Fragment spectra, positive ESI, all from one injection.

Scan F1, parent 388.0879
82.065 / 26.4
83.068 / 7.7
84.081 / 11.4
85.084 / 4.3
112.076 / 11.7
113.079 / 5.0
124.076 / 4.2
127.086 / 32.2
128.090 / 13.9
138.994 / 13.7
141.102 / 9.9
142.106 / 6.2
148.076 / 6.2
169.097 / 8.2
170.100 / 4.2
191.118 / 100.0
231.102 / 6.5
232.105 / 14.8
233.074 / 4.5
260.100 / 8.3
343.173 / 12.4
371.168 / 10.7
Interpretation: Tentatively O=C(NC(=S)N1CC2CC(C1)c1cccc(=O)n1C2)c1ccc(Cl)cc1 or a related isomer (C19H18ClN3O2S, [M+H]+). Eluted at 4.4 min.
Peaks:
  233.074 = C12H13N2OS+
  191.118 = C11H15N2O+
  169.097 = C8H13N2O2+
  148.076 = C9H10NO+
  141.102 = C7H13N2O+
  138.994 = C7H4ClO+
  127.086 = C6H11N2O+
  124.076 = C7H10NO+
  112.076 = C6H10NO+
  84.081 = C5H10N+
  82.065 = C5H8N+
Possible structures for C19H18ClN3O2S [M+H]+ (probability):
  O=C(NC(=S)N1CC2CC(C1)c1cccc(=O)n1C2)c1ccc(Cl)cc1, p=47%
  other, p=53%

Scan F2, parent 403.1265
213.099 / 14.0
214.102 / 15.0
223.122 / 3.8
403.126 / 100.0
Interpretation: Ion formula probably C21H20N2NaO5+. Eluted at 4.5 min.
Peaks:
  403.126 = precursor
  223.122 = C15H15N2+
  213.099 = C11H14N2NaO+

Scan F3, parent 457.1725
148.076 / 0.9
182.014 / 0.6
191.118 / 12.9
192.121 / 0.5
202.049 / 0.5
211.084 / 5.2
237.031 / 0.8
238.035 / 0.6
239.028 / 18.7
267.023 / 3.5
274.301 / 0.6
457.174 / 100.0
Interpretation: Ion formula probably C25H26N2NaO5+. Another ion of the same compound would help confirm this. Eluted at 4.5 min.

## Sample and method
MS platform: Q Exactive
Preparation in this study: Natural product library mixture, with and without UV exposure, analysed by LC-MS on a Q Exactive.
This injection: treatment: no UV (control); material: natural products mixture
Project: NIH Natural products mixture exposed to UV light
